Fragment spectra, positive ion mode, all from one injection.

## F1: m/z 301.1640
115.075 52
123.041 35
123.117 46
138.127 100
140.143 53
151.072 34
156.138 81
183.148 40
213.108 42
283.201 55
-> Fragments with one fitting formula: 140.143 C9H18N+, 138.127 C9H16N+, 123.117 C9H15+. No formula scored well. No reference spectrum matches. RT 4.3 min.

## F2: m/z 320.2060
97.065 22 C6H9O+
99.044 9 C5H7O2+
101.059 14 C5H9O2+
111.080 9 C7H11O+
113.059 100 C6H9O2+
123.080 15 C8H11O+
127.075 21 C7H11O2+
139.075 10 C8H11O2+
140.142 9
167.107 12 C10H15O2+
-> Ion C15H30NO6+, likely [M+NH4]+ of C15H26O6; structure open. RT 4.4 min.
Chance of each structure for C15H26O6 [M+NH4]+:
  0.10 CC1(C)OCC(C2OC(C)(C)OC2C2COC(C)(C)O2)O1
  0.90 not listed

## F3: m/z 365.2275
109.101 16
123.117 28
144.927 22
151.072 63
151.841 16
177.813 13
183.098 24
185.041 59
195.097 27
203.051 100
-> Fragments with one fitting formula: 123.117 C9H15+, 109.101 C8H13+. No formula scored well. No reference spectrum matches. RT 3.5 min.

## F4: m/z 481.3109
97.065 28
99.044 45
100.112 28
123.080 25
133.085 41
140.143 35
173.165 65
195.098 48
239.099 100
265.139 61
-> Fragments with one fitting formula: 140.143 C9H18N+, 100.112 C6H14N+. No formula scored well. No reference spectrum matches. RT 4.1 min.

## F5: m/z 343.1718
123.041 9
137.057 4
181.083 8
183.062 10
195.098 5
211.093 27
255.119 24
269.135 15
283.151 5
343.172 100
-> Losses from the precursor: C2H4O2 to 283.151. Ranked ion formulas (unconfirmed): C15H28NaO7+ 0.23. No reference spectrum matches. RT 4.1 min.

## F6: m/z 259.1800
112.076 15 C6H10NO+
123.116 31 C9H15+
132.101 11
140.143 100 C9H18N+
146.081 16
160.097 15
161.100 13
168.140 10
169.134 13 C9H17N2O+ (C7H6 lost)
242.211 14
-> Tentative composition C16H23N2O+. RT 4.0 min.

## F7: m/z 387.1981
123.041 8 C5H8NaO2+
137.057 6 C6H10NaO2+
171.149 5
181.083 16 C8H14NaO3+
183.062 22 C7H12NaO4+
195.098 25 C9H16NaO3+
253.141 7 C12H22NaO4+
255.119 33 C11H20NaO5+
313.161 22 C14H26NaO6+ (C3H6O2 lost)
387.198 100 C17H32NaO8+ precursor
-> Ion C17H32NaO8+, likely [M+Na]+ of C17H32O8; structure open. RT 4.3 min.

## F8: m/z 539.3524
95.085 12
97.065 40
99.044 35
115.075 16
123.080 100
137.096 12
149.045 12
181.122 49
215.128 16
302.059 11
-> Fragments with one fitting formula: 137.096 C9H13O+, 95.085 C7H11+. Ranked ion formulas (unconfirmed): C25H51N2O10+ 0.12. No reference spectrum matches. RT 4.6 min.

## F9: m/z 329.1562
123.041 18 C5H8NaO2+
125.021 4 C4H6NaO3+
137.057 23 C6H10NaO2+
138.065 5
181.083 10 C8H14NaO3+
183.062 32 C7H12NaO4+
195.098 6 C9H16NaO3+
197.078 44 C8H14NaO4+
255.119 50 C11H20NaO5+ (C3H6O2 lost)
329.156 100 C14H26NaO7+ precursor
-> Ion C14H26NaO7+, likely [M+Na]+ of C14H26O7; structure open. A better scan would help confirm this. RT 3.3 min.

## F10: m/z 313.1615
95.047 2 C4H8NaO+
123.041 5 C5H8NaO2+
137.057 2 C6H10NaO2+
138.065 5
181.083 37 C8H14NaO3+
183.062 19 C7H12NaO4+
195.098 9 C9H16NaO3+
239.125 2 C11H20NaO4+ (C3H6O2 lost)
255.119 9 C11H20NaO5+ (C3H6O lost)
313.161 100 C14H26NaO6+ precursor
-> Ion C14H26NaO6+, likely [M+Na]+ of C14H26O6; structure open. RT 4.4 min.

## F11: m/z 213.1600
96.081 7 C6H10N+
98.096 19 C6H12N+
112.112 7 C7H14N+
114.091 3 C6H12NO+ (C5H9NO lost)
123.117 8 C9H15+ (C2H6N2O2 lost)
138.127 32 C9H16N+ (C2H5NO2 lost)
140.107 12 C8H14NO+ (C3H7NO lost)
153.138 22 C9H17N2+ (C2H4O2 lost)
196.169 11
213.159 100 C11H21N2O2+ precursor
-> Tentative composition C11H21N2O2+. RT 3.9 min.

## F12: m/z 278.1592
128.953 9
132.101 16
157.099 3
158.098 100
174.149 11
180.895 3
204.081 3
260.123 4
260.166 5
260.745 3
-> Tentative composition C12H24NO6+. This ion alone may not settle the call. RT 3.5 min.

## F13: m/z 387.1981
123.041 36 C5H8NaO2+
137.057 18 C6H10NaO2+
138.065 12
181.083 63 C8H14NaO3+
183.062 77 C7H12NaO4+
195.099 67 C9H16NaO3+
197.078 12 C8H14NaO4+
255.120 100 C11H20NaO5+
313.161 38 C14H26NaO6+ (C3H6O2 lost)
387.199 62 C17H32NaO8+ precursor
-> Ion C17H32NaO8+, likely [M+Na]+ of C17H32O8; structure open. RT 3.3 min.

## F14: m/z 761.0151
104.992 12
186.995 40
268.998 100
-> Reads as salt cluster ion (C18H27O18Na10+). RT 3.3 min.

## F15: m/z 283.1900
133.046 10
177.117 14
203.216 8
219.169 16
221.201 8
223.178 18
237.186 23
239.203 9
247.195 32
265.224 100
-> Composition C16H27O4+; not identified further. A better scan would help confirm this. Much of the strong signal is not assigned to this ion. RT 2.9 min.

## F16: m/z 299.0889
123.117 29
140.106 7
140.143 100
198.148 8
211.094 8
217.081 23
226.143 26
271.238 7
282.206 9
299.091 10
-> No formula scored well. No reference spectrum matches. RT 3.4 min.

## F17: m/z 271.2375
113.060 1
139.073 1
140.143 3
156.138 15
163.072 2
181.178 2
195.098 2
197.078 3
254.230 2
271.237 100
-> Fragments with one fitting formula: 140.143 C9H18N+. Ranked ion formulas (unconfirmed): C15H31N2O2+ 0.09. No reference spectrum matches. RT 4.0 min.

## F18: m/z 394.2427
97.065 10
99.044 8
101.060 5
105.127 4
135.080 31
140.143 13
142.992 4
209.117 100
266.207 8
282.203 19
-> Fragments with one fitting formula: 140.143 C9H18N+. No formula scored well. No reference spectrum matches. RT 4.6 min.

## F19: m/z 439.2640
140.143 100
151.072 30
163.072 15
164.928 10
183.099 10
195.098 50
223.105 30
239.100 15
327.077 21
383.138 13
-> Fragments with one fitting formula: 140.143 C9H18N+. No formula scored well. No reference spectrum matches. RT 3.8 min.

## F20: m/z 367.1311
90.055 9 C3H8NO2+
114.037 6 C5H8NS+
116.070 7 C5H10NO2+
160.042 100 C6H10NO2S+ (*C1NC(C(=O)O)C(C)(C)S1)
176.070 6 C10H10NO2+
208.096 7 C11H14NO3+ (*C(NC(=O)Cc1ccccc1)C(=O)OC)
217.063 43
220.042 17 C11H10NO2S+
234.057 7 C12H12NO2S+
335.105 26 C16H19N2O4S+ (CH4O lost)
-> [M+H]+ of C17H22N2O5S, probably COC(=O)C(NC(=O)Cc1ccccc1)C1NC(C(=O)O)C(C)(C)S1. Likely class: Carboxylic acids and derivatives. RT 3.1 min.
Chance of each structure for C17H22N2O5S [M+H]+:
  0.72 COC(=O)C(NC(=O)Cc1ccccc1)C1NC(C(=O)O)C(C)(C)S1
  0.28 not listed

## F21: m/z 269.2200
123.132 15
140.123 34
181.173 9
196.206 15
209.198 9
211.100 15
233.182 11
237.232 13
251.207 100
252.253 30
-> Tentative composition C15H29N2O2+. A better scan would help confirm this. RT 3.9 min.

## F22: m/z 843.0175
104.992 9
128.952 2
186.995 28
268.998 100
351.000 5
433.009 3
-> Reads as salt cluster ion (C20H30O20Na11+). RT 3.3 min.

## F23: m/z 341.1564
123.041 4 C5H8NaO2+
128.953 8
137.057 7 C6H10NaO2+
140.143 13
181.083 6 C8H14NaO3+
183.062 10 C7H12NaO4+
193.119 8 C10H18NaO2+
209.078 43 C9H14NaO4+
267.120 48 C12H20NaO5+ (C3H6O2 lost)
341.157 100 C15H26NaO7+ precursor
-> Tentative composition C15H26NaO7+. The call may need more than this one scan. RT 3.4 min.

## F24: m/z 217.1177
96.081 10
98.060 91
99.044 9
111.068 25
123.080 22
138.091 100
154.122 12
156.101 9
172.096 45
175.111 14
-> Losses from the precursor: CH3NO to 172.096. Fragments with one fitting formula: 96.081 C6H10N+. Ranked ion formulas (unconfirmed): C9H17N2O4+ 0.29. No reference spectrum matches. RT 4.3 min.

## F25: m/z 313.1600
123.041 5 C5H8NaO2+
137.056 1
138.065 4
140.143 9
181.083 45 C8H14NaO3+
183.062 15 C7H12NaO4+
195.099 11 C9H16NaO3+
239.068 3
255.119 5 C11H20NaO5+ (C3H6O lost)
313.161 100 C14H26NaO6+ precursor
-> Ion C14H26NaO6+, likely [M+Na]+ of C14H26O6; structure open. RT 3.4 min.

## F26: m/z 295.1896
95.085 32 C7H11+
99.044 41 C5H7O2+
109.101 28 C8H13+
123.080 47 C8H11O+
137.096 48 C9H13O+
159.116 24 C12H15+
221.116 24 C13H17O3+ (C4H10O lost)
237.109 39
277.178 36 C17H25O3+ (H2O lost)
295.186 100 C17H27O4+ precursor
-> Ion C17H27O4+, likely [M+H]+ of C17H26O4; structure open. RT 4.4 min.

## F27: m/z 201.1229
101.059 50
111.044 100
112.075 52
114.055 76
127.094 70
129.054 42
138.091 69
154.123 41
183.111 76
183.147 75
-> Fragments with one fitting formula: 154.123 C9H16NO+, 114.055 C5H8NO2+. No formula scored well. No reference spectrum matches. RT 3.6 min.

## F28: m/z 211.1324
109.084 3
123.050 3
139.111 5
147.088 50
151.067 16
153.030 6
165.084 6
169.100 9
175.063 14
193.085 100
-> Composition C12H19O3+; not identified further. A better scan would help confirm this. Much of the strong signal is not assigned to this ion. RT 4.3 min.

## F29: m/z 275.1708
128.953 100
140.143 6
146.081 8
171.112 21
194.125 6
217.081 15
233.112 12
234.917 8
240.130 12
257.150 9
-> Fragments with one fitting formula: 146.081 C6H12NO3+, 140.143 C9H18N+. No formula scored well. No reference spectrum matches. RT 3.5 min.

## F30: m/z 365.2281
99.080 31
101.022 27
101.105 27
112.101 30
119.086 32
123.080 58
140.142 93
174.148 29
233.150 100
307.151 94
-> Fragments with one fitting formula: 140.142 C9H18N+, 119.086 C9H11+, 101.022 C4H5O3+. Ranked ion formulas (unconfirmed): C16H33N2O7+ 0.09. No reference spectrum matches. RT 4.6 min.

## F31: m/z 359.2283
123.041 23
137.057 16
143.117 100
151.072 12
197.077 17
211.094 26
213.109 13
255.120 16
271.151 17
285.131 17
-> No formula scored well. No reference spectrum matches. RT 4.0 min.

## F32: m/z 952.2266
149.023 46 C8H5O3+
193.049 100 C10H9O4+
341.061 4
359.073 6 C18H15O8+
385.091 56 C20H17O8+
508.249 3
533.112 4
577.132 32 C30H25O12+
725.142 6 C45H25O10+
769.176 10 C40H33O16+
-> Ion C48H42NO20+, likely [M+NH4]+ of C48H38O20; structure open. RT 3.0 min.
Chance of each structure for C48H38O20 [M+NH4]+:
  0.14 O=C(O)c1ccc(C(=O)OCCOC(=O)c2ccc(C(=O)OCCOC(=O)c3ccc(C(=O)OCCOC(=O)c4ccc(C(=O)OCCOC(=O)c5ccc(C(=O)O)cc5)cc4)cc3)cc2)cc1 (in silico)
  0.05 O=C(O)c1ccccc1C(=O)OCCOC(=O)c1ccccc1C(=O)OCCOC(=O)c1ccccc1C(=O)OCCOC(=O)c1ccccc1C(=O)OCCOC(=O)c1ccccc1C(=O)O (in silico)
  0.81 not listed

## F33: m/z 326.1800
133.049 18 C5H9O4+
133.086 100 C6H13O3+
177.075 6 C7H13O5+
177.112 13 C8H17O4+
221.101 40 C9H17O6+
221.138 11 C10H21O5+
265.128 2
309.154 36 C13H25O8+ (NH3 lost)
326.180 62 C13H28NO8+ precursor
-> [M+NH4]+ of C13H24O8; best candidate, uncertain: 1,3,6,9,12,15,18-heptaoxacycloicosan-2-one, O=C1OCCOCCOCCOCCOCCOCCO1. RT 4.2 min.
Chance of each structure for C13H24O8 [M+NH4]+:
  0.70 1,3,6,9,12,15,18-heptaoxacycloicosan-2-one, O=C1OCCOCCOCCOCCOCCOCCO1
  0.05 1,4,7,10,13,16-hexaoxacyclooctadecane-2-carboxylic acid, O=C(O)C1COCCOCCOCCOCCOCCO1
  0.25 not listed

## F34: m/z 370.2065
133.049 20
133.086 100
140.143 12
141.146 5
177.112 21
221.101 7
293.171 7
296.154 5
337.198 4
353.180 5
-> Fragments with one fitting formula: 140.143 C9H18N+. No formula scored well. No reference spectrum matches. RT 4.3 min.

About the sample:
Species: Homo sapiens
Mass spectrometer: LTQ Orbitrap Velos
Material: primary human airway epithelial cells
Time: 0 h
Treatment: mock infection
Method: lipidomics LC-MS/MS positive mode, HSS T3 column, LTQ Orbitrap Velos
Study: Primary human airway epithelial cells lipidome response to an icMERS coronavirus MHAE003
